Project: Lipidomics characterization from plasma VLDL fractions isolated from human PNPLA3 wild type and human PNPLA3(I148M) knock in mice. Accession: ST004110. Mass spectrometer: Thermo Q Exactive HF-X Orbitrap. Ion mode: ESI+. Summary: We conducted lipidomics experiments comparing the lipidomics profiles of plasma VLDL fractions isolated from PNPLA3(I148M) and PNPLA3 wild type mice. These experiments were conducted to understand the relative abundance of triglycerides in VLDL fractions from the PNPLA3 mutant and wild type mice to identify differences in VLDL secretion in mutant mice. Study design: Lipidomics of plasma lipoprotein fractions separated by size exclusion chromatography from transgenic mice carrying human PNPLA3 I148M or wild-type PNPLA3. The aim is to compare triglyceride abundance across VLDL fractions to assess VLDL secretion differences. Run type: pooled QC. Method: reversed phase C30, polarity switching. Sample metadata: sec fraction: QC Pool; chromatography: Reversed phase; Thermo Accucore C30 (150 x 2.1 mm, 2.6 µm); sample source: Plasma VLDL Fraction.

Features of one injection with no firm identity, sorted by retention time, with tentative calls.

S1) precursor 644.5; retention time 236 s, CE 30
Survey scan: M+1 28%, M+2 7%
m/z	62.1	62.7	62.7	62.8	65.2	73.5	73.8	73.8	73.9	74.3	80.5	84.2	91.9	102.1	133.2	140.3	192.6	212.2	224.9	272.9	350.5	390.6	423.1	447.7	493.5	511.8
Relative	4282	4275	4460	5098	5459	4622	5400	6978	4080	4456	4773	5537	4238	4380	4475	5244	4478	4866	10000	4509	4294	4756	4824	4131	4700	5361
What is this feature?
Composition C32H70NO11+; not identified further. This scan alone may not settle the call.

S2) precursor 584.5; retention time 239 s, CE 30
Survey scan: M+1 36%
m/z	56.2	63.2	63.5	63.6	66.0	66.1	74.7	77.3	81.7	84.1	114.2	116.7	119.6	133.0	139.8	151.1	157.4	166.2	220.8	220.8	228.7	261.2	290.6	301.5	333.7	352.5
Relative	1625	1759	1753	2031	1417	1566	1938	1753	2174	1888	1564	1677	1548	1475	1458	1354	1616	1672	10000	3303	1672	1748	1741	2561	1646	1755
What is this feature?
Composition C30H66NO9+; not identified further. This scan alone may not settle the call.

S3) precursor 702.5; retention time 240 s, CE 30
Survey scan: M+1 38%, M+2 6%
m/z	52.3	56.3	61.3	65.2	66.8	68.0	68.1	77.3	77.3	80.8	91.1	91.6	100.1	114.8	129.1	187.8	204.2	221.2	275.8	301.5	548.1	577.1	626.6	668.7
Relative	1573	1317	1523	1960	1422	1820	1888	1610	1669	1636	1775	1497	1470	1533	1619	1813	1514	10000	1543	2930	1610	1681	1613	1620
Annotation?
Ion formula probably C35H76NO12+. This scan alone may not settle the call.

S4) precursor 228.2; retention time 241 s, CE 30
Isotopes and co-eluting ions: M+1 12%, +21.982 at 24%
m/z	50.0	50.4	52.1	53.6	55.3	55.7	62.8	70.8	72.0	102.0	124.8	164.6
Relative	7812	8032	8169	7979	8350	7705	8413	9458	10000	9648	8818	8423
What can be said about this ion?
Composition C13H26NO2+; not identified further. This scan alone may not settle the call.

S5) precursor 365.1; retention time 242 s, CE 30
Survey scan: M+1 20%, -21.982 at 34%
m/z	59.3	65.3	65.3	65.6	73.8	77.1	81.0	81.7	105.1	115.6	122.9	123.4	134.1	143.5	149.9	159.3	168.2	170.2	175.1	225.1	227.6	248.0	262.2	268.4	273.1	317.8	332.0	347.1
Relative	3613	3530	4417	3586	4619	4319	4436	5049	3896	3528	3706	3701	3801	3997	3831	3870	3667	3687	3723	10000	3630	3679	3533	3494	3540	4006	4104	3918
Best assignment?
Ion formula probably C20H22NaO5+. This ion alone may not settle the call.

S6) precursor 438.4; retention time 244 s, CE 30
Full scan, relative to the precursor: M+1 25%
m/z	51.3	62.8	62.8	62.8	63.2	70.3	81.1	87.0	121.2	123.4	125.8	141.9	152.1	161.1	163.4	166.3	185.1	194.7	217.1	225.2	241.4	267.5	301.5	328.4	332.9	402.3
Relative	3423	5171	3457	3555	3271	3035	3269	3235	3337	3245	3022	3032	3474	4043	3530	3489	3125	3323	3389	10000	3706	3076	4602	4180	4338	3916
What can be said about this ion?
Composition C23H52NO6+; not identified further. This scan alone may not settle the call.

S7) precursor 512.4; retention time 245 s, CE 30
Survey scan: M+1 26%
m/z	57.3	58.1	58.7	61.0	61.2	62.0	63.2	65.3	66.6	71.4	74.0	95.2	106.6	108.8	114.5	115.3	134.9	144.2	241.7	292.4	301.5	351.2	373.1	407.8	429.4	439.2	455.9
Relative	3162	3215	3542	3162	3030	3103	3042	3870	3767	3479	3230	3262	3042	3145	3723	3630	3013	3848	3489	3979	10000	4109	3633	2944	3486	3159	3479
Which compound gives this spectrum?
Composition C26H58NO8+; not identified further. This scan alone may not settle the call.

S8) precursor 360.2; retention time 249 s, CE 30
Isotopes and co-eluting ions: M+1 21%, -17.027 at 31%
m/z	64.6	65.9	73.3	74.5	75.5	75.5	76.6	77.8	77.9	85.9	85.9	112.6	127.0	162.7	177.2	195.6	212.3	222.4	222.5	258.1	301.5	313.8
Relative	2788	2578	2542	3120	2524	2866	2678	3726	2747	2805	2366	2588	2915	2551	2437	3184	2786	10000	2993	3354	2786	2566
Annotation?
Ion formula probably C20H26NO5+. This scan alone may not settle the call.

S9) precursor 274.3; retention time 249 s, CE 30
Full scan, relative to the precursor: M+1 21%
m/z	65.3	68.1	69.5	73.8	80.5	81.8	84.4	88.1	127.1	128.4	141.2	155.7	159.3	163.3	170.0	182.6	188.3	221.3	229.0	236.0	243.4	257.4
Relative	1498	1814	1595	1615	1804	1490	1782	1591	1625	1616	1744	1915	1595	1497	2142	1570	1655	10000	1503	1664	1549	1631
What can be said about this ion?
Composition C16H36NO2+; not identified further. This scan alone may not settle the call.

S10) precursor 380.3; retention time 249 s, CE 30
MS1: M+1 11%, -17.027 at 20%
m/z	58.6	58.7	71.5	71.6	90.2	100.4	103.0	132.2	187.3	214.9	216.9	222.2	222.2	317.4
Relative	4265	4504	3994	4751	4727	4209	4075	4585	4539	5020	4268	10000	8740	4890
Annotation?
Ion formula probably C20H46NO5+. This scan alone may not settle the call.

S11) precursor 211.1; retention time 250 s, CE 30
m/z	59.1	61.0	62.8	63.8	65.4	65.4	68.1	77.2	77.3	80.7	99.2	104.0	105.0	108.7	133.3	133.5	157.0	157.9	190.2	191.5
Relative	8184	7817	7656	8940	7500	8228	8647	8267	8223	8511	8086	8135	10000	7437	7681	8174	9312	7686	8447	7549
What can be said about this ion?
Ion formula probably C12H19O3+. The call may need more than this one scan. The spectrum may be mixed.

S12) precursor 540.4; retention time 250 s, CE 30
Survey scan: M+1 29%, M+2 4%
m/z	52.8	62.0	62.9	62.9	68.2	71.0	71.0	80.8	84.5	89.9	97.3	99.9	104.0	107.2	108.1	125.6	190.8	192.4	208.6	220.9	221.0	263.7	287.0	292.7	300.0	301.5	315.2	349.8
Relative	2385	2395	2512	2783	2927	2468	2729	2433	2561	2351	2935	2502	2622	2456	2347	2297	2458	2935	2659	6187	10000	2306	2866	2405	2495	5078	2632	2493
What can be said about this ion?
Composition C28H62NO8+; not identified further. This scan alone may not settle the call.

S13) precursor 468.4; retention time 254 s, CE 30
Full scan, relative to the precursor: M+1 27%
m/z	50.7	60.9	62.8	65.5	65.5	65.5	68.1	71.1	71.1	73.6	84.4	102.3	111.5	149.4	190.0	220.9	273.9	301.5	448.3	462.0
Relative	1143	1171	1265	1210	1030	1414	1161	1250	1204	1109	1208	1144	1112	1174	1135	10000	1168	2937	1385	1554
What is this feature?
Ion formula probably C24H54NO7+. This scan alone may not settle the call.

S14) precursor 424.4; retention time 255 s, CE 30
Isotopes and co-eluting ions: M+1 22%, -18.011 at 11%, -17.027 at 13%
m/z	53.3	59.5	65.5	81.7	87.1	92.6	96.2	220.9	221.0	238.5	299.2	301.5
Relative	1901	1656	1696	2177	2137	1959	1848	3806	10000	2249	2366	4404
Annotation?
Composition C22H50NO6+; not identified further. This scan alone may not settle the call.

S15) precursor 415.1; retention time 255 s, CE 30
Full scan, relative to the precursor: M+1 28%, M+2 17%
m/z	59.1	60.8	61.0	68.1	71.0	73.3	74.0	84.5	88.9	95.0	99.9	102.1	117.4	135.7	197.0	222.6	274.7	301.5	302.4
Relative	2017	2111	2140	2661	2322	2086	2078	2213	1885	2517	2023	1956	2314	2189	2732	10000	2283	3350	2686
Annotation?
Reads as siloxane background ion. This scan alone may not settle the call.

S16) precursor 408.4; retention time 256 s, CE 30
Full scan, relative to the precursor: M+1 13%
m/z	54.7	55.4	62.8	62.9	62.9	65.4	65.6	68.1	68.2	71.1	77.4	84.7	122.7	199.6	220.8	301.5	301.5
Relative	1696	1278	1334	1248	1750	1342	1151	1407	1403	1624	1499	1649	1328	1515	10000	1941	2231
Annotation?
Composition C22H50NO5+; not identified further. This scan alone may not settle the call.

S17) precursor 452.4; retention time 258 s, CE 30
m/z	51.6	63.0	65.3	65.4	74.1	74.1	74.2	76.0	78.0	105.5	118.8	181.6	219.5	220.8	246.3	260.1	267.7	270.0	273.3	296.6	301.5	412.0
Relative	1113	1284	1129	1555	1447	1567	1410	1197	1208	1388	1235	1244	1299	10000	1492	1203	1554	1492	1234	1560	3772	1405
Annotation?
Composition C24H54NO6+; not identified further. This scan alone may not settle the call. The spectrum may be mixed.

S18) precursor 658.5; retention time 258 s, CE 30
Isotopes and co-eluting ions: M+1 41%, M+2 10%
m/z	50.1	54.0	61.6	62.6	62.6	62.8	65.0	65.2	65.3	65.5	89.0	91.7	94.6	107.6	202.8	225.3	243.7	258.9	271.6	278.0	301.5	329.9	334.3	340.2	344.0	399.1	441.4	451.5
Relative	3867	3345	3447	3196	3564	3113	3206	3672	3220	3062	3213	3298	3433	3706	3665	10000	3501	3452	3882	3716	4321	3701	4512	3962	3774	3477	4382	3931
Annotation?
Composition C33H72NO11+; not identified further. This scan alone may not settle the call.

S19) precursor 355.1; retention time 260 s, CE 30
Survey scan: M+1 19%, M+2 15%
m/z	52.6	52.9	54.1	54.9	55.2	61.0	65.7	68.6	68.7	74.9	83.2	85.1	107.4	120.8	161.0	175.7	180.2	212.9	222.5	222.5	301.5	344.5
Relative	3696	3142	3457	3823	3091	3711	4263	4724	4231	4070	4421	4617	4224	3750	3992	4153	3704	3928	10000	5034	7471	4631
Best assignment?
Reads as siloxane background ion. This scan alone may not settle the call.
